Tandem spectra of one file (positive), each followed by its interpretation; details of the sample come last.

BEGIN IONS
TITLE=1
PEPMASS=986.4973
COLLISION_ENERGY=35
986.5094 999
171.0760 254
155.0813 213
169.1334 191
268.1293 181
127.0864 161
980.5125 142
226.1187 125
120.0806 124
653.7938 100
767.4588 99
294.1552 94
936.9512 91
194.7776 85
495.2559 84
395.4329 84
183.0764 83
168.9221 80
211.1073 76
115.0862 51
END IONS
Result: By mass alone: 171.0760 C7H11N2O3+, 169.1334 C9H17N2O+, 155.0813 C7H11N2O2+, 127.0864 C6H11N2O+, 120.0806 C8H10N+, 115.0862 C5H11N2O+. Possible markers: 120.0806 (phenylalanine immonium). No confident formula. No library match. Retention time: 91 s.

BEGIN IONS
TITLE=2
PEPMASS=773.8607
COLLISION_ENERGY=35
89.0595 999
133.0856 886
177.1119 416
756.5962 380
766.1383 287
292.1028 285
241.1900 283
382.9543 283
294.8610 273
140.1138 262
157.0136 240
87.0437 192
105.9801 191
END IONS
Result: By mass alone: 133.0856 C6H13O3+, 89.0595 C4H9O2+, 87.0437 C4H7O2+. Possible markers: 133.0856 (polyethylene glycol unit), 89.0595 (polyethylene glycol unit). No confident formula. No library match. Retention time: 76 s.

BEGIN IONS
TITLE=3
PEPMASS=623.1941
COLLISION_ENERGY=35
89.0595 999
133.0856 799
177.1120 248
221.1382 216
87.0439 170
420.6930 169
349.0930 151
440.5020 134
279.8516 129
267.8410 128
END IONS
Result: Tentative composition C27H36NaO15+. Estimated probability 0.52. Retention time: 85 s.
Peak formulas, by exact mass: m/z 87.0439 C4H7O2+; m/z 89.0595 C4H9O2+; m/z 133.0856 C6H13O3+; m/z 177.1120 C8H17O4+; m/z 221.1382 C10H21O5+

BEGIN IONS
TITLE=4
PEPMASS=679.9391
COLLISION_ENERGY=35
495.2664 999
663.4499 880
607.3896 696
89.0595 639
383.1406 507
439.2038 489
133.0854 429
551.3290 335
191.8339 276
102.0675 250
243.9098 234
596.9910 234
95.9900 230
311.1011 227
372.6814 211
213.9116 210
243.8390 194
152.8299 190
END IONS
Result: By mass alone: 133.0854 C6H13O3+, 89.0595 C4H9O2+. Possible markers: 133.0854 (polyethylene glycol unit), 89.0595 (polyethylene glycol unit). No confident formula. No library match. Retention time: 75 s.

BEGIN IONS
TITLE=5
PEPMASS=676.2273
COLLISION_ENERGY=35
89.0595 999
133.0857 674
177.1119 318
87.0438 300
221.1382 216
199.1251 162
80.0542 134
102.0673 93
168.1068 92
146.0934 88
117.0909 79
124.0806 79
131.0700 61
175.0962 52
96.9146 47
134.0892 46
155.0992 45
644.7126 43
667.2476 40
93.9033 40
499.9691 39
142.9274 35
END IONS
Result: By mass alone: 133.0857 C6H13O3+, 131.0700 C6H11O3+, 117.0909 C6H13O2+, 89.0595 C4H9O2+, 87.0438 C4H7O2+. Possible markers: 133.0857 (polyethylene glycol unit), 89.0595 (polyethylene glycol unit). No confident formula. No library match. The spectrum may be mixed. Retention time: 80 s.

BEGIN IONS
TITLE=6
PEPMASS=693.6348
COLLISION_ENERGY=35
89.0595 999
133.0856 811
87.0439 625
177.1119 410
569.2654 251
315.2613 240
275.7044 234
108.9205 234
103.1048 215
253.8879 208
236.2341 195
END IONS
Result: By mass alone: 133.0856 C6H13O3+, 89.0595 C4H9O2+, 87.0439 C4H7O2+. Possible markers: 133.0856 (polyethylene glycol unit), 89.0595 (polyethylene glycol unit). No confident formula. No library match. Retention time: 75 s.

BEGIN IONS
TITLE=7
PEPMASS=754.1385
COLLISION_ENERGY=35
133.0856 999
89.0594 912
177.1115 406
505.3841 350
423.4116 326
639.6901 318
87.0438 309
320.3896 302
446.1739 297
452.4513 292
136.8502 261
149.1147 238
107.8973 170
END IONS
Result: By mass alone: 133.0856 C6H13O3+, 89.0594 C4H9O2+, 87.0438 C4H7O2+. Possible markers: 133.0856 (polyethylene glycol unit), 89.0594 (polyethylene glycol unit). No confident formula. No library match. The spectrum may be mixed. Retention time: 76 s.

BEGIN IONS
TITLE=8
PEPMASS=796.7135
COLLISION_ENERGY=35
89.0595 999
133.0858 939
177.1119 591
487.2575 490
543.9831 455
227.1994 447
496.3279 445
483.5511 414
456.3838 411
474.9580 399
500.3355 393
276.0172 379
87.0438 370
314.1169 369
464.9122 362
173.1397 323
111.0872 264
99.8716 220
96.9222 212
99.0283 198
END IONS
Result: By mass alone: 133.0858 C6H13O3+, 89.0595 C4H9O2+, 87.0438 C4H7O2+. Possible markers: 133.0858 (polyethylene glycol unit), 89.0595 (polyethylene glycol unit). No confident formula. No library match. Retention time: 76 s.

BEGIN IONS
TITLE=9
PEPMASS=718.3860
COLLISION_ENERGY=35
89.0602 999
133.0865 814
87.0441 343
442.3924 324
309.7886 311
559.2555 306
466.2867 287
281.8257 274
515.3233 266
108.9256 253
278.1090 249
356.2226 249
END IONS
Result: By mass alone: 89.0602 C4H9O2+, 87.0441 C4H7O2+. Possible markers: 89.0602 (polyethylene glycol unit). No confident formula. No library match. Retention time: 73 s.

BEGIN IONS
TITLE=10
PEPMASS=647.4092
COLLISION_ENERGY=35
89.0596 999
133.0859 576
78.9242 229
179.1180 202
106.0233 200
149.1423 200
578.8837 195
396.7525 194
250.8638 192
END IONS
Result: By mass alone: 133.0859 C6H13O3+, 89.0596 C4H9O2+. Possible markers: 133.0859 (polyethylene glycol unit), 89.0596 (polyethylene glycol unit). No confident formula. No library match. The spectrum may be mixed. Retention time: 84 s.

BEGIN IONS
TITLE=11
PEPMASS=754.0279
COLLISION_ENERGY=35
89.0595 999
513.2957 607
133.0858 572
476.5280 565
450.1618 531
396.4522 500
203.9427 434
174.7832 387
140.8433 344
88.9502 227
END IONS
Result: By mass alone: 133.0858 C6H13O3+, 89.0595 C4H9O2+. Possible markers: 133.0858 (polyethylene glycol unit), 89.0595 (polyethylene glycol unit). No confident formula. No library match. Retention time: 85 s.

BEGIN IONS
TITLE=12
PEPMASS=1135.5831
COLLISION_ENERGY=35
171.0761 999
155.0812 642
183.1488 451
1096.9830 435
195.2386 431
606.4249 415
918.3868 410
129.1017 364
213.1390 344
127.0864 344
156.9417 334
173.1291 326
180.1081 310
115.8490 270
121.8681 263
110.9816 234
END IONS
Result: By mass alone: 171.0761 C7H11N2O3+, 155.0812 C7H11N2O2+, 129.1017 C6H13N2O+, 127.0864 C6H11N2O+. No confident formula. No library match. The spectrum may be mixed. Retention time: 87 s.

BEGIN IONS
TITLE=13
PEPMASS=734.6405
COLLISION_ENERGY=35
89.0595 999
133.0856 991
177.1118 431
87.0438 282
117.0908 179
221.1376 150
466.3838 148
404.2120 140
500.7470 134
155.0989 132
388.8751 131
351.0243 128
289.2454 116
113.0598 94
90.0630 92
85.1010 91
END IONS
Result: By mass alone: 133.0856 C6H13O3+, 117.0908 C6H13O2+, 113.0598 C6H9O2+, 89.0595 C4H9O2+, 87.0438 C4H7O2+, 85.1010 C6H13+. Possible markers: 133.0856 (polyethylene glycol unit), 89.0595 (polyethylene glycol unit). No confident formula. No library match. Retention time: 75 s.

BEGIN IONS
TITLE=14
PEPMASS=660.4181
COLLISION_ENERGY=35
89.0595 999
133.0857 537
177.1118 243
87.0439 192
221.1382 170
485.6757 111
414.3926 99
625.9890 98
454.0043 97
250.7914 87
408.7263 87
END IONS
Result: Tentative composition C30H62NO14+. A better scan would help confirm this. Estimated probability 0.60. Retention time: 84 s.
Peak formulas, by exact mass: m/z 87.0439 C4H7O2+; m/z 89.0595 C4H9O2+; m/z 133.0857 C6H13O3+; m/z 177.1118 C8H17O4+; m/z 221.1382 C10H21O5+; m/z 414.3926 C25H52NO3+

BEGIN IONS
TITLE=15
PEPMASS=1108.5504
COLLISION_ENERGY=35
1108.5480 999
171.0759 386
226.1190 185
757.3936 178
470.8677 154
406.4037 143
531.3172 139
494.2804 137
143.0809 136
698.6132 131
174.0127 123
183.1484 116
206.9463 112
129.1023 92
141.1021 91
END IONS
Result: By mass alone: 171.0759 C7H11N2O3+, 143.0809 C6H11N2O2+, 141.1021 C7H13N2O+, 129.1023 C6H13N2O+. No confident formula. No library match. Retention time: 90 s.

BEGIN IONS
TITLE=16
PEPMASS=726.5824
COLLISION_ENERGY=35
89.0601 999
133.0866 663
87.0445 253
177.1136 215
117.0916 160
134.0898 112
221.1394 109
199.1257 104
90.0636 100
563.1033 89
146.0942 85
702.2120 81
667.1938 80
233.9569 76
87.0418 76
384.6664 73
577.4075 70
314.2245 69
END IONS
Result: By mass alone: 89.0601 C4H9O2+, 87.0445 C4H7O2+. Possible markers: 89.0601 (polyethylene glycol unit). No confident formula. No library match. Retention time: 75 s.

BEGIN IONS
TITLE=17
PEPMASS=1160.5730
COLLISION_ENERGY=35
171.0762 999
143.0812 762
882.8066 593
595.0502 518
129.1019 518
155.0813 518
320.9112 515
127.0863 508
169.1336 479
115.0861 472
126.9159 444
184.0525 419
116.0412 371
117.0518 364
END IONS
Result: Tentative composition C55H78N13O15+. Estimated probability 0.56. Retention time: 89 s.
Peak formulas, by exact mass: m/z 115.0861 C5H11N2O+; m/z 127.0863 C6H11N2O+; m/z 129.1019 C6H13N2O+; m/z 143.0812 C6H11N2O2+; m/z 155.0813 C7H11N2O2+; m/z 169.1336 C9H17N2O+; m/z 171.0762 C7H11N2O3+; m/z 184.0525 C12H8O2+•

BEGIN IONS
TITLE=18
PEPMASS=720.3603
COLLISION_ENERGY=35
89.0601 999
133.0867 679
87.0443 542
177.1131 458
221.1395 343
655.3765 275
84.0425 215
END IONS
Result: By mass alone: 89.0601 C4H9O2+, 87.0443 C4H7O2+. Possible markers: 89.0601 (polyethylene glycol unit). No confident formula. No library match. Retention time: 75 s.

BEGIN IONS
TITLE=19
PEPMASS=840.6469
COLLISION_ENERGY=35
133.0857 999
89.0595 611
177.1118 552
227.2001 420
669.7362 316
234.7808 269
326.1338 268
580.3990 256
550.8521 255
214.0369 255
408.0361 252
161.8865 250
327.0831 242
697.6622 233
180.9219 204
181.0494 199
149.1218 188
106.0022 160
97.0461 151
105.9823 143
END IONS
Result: By mass alone: 133.0857 C6H13O3+, 89.0595 C4H9O2+. Possible markers: 133.0857 (polyethylene glycol unit), 89.0595 (polyethylene glycol unit). No confident formula. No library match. Retention time: 76 s.

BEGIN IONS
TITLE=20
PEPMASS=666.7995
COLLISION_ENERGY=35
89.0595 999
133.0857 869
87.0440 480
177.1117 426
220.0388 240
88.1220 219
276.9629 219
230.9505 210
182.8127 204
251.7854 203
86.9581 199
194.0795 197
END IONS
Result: By mass alone: 133.0857 C6H13O3+, 89.0595 C4H9O2+, 87.0440 C4H7O2+. Possible markers: 133.0857 (polyethylene glycol unit), 89.0595 (polyethylene glycol unit). No confident formula. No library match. Retention time: 72 s.

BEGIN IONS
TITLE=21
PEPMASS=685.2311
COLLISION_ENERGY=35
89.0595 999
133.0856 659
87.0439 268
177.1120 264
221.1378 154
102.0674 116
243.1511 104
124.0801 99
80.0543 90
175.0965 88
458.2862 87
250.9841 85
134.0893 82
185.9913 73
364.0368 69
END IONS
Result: By mass alone: 133.0856 C6H13O3+, 89.0595 C4H9O2+, 87.0439 C4H7O2+. Possible markers: 133.0856 (polyethylene glycol unit), 89.0595 (polyethylene glycol unit). No confident formula. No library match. Retention time: 76 s.

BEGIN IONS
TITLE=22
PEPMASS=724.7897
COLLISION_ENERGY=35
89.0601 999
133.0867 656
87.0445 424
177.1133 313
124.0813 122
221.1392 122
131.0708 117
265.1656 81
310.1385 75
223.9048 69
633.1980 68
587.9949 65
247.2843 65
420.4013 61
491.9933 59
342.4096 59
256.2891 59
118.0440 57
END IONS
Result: By mass alone: 89.0601 C4H9O2+, 87.0445 C4H7O2+. Possible markers: 89.0601 (polyethylene glycol unit). No confident formula. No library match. The spectrum may be mixed. Retention time: 79 s.

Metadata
Species: Homo sapiens
Instrument: Obitrap ID-X Tribrid
Study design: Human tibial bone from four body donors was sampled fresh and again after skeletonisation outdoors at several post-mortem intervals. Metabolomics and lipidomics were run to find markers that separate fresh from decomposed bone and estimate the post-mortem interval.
This injection: method: reversed-phase C18, positive ESI, lipidomics; material: tibial bone; decomposition stage: Fresh; clinical group: deceased body donor; time: 2-10 days (fresh, pre-placement)
Project: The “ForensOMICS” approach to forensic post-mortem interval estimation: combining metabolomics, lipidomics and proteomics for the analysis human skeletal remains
